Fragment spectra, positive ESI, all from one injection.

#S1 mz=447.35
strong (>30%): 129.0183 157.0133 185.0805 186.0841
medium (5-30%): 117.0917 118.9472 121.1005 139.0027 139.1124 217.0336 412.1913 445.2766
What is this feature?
Low-mass fragments fit 139.1124 C9H15O+, 121.1005 C9H13+, 117.0917 C6H13O2+. No confident formula. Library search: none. tR 10.8 min.

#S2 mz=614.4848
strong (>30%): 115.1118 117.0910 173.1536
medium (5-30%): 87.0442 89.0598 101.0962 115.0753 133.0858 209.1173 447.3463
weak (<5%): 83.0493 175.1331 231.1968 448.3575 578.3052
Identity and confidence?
Low-mass fragments fit 115.1118 C7H15O+, 101.0962 C6H13O+, 89.0598 C4H9O2+, 87.0442 C4H7O2+. No confident formula. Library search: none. tR 10.7 min.

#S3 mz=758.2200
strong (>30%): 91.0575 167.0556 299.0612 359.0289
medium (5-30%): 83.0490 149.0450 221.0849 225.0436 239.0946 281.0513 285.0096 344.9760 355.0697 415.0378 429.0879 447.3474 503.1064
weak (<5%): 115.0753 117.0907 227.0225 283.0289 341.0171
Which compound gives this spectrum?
Reads as siloxane background ion. (p = 0.95). tR 10.7 min.

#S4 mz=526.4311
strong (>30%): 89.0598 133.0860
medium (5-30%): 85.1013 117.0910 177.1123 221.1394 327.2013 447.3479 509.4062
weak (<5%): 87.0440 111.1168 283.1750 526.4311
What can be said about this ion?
Low-mass fragments fit 133.0860 C6H13O3+, 117.0910 C6H13O2+, 89.0598 C4H9O2+, 85.1013 C6H13+. No confident formula. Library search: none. tR 10.8 min.

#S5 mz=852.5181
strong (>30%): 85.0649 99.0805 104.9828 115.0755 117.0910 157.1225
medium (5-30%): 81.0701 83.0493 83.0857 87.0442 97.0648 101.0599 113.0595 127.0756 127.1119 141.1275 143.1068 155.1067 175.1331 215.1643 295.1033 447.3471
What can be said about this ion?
Low-mass fragments fit 157.1225 C9H17O2+, 155.1067 C9H15O2+, 143.1068 C8H15O2+, 141.1275 C9H17O+, 127.1119 C8H15O+, 127.0756 C7H11O2+, 117.0910 C6H13O2+, 115.0755 C6H11O2+, 101.0599 C5H9O2+, 99.0805 C6H11O+, 97.0648 C6H9O+, 87.0442 C4H7O2+, 85.0649 C5H9O+, 83.0857 C6H11+, 83.0493 C5H7O+, 81.0701 C6H9+. No confident formula. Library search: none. tR 10.6 min.

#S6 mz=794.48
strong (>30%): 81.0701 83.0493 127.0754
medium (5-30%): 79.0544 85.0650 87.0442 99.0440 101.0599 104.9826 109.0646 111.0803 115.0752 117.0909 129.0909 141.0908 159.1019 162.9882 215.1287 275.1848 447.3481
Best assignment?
Low-mass fragments fit 159.1019 C8H15O3+, 127.0754 C7H11O2+, 101.0599 C5H9O2+, 87.0442 C4H7O2+, 85.0650 C5H9O+, 83.0493 C5H7O+, 81.0701 C6H9+, 79.0544 C6H7+. No confident formula. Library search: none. tR 10.6 min.

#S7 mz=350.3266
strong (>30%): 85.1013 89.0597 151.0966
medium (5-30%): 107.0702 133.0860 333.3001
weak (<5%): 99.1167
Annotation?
Low-mass fragments fit 133.0860 C6H13O3+, 107.0702 C4H11O3+, 89.0597 C4H9O2+, 85.1013 C6H13+. No confident formula. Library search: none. tR 10.9 min.

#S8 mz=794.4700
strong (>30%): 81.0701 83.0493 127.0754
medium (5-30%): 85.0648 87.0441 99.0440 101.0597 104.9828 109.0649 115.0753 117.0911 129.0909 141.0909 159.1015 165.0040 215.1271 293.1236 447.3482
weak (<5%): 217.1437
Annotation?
Low-mass fragments fit 127.0754 C7H11O2+, 117.0911 C6H13O2+, 109.0649 C7H9O+, 101.0597 C5H9O2+, 87.0441 C4H7O2+, 85.0648 C5H9O+, 83.0493 C5H7O+, 81.0701 C6H9+. No confident formula. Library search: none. tR 10.5 min.

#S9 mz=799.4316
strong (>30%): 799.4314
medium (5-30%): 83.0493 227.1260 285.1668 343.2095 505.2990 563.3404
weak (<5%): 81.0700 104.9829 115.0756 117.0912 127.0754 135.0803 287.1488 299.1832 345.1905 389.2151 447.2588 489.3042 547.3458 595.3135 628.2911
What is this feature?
Low-mass fragments fit 127.0754 C7H11O2+, 117.0912 C6H13O2+, 115.0756 C6H11O2+, 83.0493 C5H7O+. No confident formula. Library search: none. tR 10.6 min.

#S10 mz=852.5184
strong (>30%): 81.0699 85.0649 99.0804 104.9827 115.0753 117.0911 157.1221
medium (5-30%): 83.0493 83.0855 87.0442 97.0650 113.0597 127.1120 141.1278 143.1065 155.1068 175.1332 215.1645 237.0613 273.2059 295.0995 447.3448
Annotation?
Low-mass fragments fit 155.1068 C9H15O2+, 141.1278 C9H17O+, 127.1120 C8H15O+, 117.0911 C6H13O2+, 113.0597 C6H9O2+, 97.0650 C6H9O+, 87.0442 C4H7O2+, 85.0649 C5H9O+, 83.0855 C6H11+, 83.0493 C5H7O+, 81.0699 C6H9+. No confident formula. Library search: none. tR 10.5 min.

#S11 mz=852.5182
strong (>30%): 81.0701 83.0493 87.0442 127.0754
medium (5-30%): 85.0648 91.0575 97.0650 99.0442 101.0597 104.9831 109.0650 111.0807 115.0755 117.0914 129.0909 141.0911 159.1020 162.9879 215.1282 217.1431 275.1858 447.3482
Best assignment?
Low-mass fragments fit 159.1020 C8H15O3+, 141.0911 C8H13O2+, 127.0754 C7H11O2+, 117.0914 C6H13O2+, 115.0755 C6H11O2+, 111.0807 C7H11O+, 109.0650 C7H9O+, 101.0597 C5H9O2+, 99.0442 C5H7O2+, 97.0650 C6H9O+, 87.0442 C4H7O2+, 85.0648 C5H9O+, 83.0493 C5H7O+, 81.0701 C6H9+. No confident formula. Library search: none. tR 10.7 min.

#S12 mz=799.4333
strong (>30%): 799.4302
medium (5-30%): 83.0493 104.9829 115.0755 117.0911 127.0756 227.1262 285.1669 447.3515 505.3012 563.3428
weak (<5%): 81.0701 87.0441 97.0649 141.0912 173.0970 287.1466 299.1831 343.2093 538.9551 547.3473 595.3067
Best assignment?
Low-mass fragments fit 141.0912 C8H13O2+, 127.0756 C7H11O2+, 117.0911 C6H13O2+, 115.0755 C6H11O2+, 97.0649 C6H9O+, 87.0441 C4H7O2+, 83.0493 C5H7O+, 81.0701 C6H9+. No confident formula. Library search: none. tR 10.6 min.

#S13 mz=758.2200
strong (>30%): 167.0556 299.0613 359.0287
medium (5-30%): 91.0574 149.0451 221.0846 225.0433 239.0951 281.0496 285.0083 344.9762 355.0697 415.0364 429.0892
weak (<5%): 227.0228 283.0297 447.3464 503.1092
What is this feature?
Reads as siloxane background ion. (p = 0.95). tR 10.8 min.

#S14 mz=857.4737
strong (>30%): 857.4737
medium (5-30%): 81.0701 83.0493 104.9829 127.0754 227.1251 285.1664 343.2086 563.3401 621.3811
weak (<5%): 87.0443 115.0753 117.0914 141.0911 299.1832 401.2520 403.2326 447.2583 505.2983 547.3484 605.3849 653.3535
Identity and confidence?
Low-mass fragments fit 141.0911 C8H13O2+, 127.0754 C7H11O2+, 117.0914 C6H13O2+, 115.0753 C6H11O2+, 87.0443 C4H7O2+, 83.0493 C5H7O+, 81.0701 C6H9+. No confident formula. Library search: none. tR 10.7 min.

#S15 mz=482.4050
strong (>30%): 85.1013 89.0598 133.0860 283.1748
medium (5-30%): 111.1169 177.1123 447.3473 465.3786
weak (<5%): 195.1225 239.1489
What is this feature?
Low-mass fragments fit 133.0860 C6H13O3+, 111.1169 C8H15+, 89.0598 C4H9O2+, 85.1013 C6H13+. No confident formula. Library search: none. tR 10.8 min.

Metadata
Source given for the study: environmental samples
Acquired on: Q Exactive
Preparation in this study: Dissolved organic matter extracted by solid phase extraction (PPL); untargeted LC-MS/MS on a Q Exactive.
Run details: setting: coral reef incubation experiment; material: coral reef dissolved organic matter (PPL extract); extract: solid phase extraction PPL
Title: Coral reef DOM - REACTOME Hawaii 2017
Keywords: Coral, Incubation, Marine DOM
